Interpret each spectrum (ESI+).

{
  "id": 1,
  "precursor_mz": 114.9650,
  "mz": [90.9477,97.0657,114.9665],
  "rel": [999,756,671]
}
Reads as inorganic or metal-containing ion. A better scan would help confirm this. Eluted at 5.1 min.

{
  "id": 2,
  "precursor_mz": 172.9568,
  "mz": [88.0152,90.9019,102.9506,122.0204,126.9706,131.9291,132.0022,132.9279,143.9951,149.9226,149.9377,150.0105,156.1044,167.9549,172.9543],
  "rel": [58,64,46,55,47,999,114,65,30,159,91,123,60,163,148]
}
Reads as inorganic or metal-containing ion. A better scan would help confirm this. Eluted at 5.1 min.

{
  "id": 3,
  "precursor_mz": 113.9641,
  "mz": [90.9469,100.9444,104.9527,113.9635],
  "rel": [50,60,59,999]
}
Reads as inorganic or metal-containing ion. A better scan would help confirm this. Eluted at 5.1 min.

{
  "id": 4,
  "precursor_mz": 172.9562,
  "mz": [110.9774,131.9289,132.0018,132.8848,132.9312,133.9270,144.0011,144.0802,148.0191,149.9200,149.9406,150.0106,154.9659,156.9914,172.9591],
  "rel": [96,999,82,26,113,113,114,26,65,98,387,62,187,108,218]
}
Reads as inorganic or metal-containing ion. Eluted at 5.1 min.

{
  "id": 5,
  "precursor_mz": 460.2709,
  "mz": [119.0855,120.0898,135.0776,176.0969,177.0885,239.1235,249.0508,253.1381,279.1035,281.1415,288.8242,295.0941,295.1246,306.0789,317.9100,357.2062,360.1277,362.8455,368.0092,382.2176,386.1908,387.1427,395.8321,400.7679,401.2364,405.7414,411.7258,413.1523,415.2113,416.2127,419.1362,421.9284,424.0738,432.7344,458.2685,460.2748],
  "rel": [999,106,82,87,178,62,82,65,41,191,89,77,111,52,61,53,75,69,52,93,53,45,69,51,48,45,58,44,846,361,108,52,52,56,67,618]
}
Neutral losses: C2H7N to 415.2113. Fragments with one fitting formula: 119.0855 C9H11+. No confident formula. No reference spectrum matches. Eluted at 5.2 min.

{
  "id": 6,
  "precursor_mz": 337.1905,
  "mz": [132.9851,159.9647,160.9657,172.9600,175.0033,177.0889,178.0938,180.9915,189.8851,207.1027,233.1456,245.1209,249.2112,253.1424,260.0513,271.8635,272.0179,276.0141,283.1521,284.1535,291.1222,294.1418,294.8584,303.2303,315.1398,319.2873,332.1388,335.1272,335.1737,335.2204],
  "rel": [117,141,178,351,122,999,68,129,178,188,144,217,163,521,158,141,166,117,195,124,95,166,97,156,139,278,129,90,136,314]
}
Ion formula probably C21H25N2O2+. Much of the strong signal is not assigned to this ion. Eluted at 5.2 min.

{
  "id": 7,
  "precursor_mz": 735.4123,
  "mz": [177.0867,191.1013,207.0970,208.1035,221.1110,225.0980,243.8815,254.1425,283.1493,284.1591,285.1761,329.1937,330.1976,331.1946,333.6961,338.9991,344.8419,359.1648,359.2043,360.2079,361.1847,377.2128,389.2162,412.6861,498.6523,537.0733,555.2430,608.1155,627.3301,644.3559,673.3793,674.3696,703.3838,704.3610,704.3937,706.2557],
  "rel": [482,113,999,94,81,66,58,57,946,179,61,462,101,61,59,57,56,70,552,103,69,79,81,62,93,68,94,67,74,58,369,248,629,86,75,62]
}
Neutral losses: CH4O to 703.3838. No confident formula. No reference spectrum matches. Eluted at 5.2 min.

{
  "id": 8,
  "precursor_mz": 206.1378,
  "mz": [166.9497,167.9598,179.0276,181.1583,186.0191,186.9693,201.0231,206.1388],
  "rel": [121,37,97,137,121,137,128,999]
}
Ion formula probably C9H20NO4+. A better scan would help confirm this. Eluted at 5.3 min.

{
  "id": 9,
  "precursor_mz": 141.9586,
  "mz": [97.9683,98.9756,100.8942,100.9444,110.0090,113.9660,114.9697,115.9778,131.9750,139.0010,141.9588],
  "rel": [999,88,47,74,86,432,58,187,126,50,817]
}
Reads as inorganic or metal-containing ion. Eluted at 5.3 min.

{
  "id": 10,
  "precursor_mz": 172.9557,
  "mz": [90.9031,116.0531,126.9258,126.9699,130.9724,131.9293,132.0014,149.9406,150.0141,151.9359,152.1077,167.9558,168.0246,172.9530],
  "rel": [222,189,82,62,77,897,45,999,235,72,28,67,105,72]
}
Reads as inorganic or metal-containing ion. Eluted at 5.3 min.

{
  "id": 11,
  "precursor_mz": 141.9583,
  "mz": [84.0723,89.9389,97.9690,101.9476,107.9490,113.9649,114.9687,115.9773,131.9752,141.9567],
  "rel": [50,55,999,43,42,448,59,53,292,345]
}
Reads as inorganic or metal-containing ion. Eluted at 5.3 min.

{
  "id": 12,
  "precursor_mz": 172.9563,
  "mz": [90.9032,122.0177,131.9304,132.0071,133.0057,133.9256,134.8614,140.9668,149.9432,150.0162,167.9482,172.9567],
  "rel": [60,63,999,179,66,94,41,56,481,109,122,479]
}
Reads as inorganic or metal-containing ion. Eluted at 5.3 min.

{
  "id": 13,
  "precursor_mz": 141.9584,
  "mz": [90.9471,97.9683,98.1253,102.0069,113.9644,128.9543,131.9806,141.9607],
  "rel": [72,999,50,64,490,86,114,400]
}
Reads as inorganic or metal-containing ion. Eluted at 5.4 min.

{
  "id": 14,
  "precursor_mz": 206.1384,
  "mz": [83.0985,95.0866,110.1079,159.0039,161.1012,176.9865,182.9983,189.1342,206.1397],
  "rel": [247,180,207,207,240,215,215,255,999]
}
The ion is C9H20NO4+. A better scan would help confirm this. Eluted at 5.4 min.

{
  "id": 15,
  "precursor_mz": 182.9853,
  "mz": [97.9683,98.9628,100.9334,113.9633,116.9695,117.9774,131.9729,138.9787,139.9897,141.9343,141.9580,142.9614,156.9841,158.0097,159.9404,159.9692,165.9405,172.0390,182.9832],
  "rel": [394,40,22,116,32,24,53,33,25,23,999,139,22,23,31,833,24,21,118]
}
Reads as inorganic or metal-containing ion. Eluted at 5.4 min.

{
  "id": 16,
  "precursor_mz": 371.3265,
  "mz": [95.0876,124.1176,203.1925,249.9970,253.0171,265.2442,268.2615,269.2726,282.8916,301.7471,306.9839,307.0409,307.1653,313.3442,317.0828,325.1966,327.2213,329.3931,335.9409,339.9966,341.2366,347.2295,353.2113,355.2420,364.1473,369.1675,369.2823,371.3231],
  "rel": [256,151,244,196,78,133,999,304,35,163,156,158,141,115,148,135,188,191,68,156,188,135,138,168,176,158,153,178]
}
Ion formula probably C21H43N2O3+. Much of the strong signal is not assigned to this ion. Eluted at 5.4 min.

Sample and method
Organism or sample type: Homo sapiens
Acquired on: maXis
Method: C18 reverse phase, ESI positive, maXis
Extract: methanol-water (4:1)
Clinical group: severe dental caries
Material: saliva
Dentition stage: Mixed
Title: Children Saliva
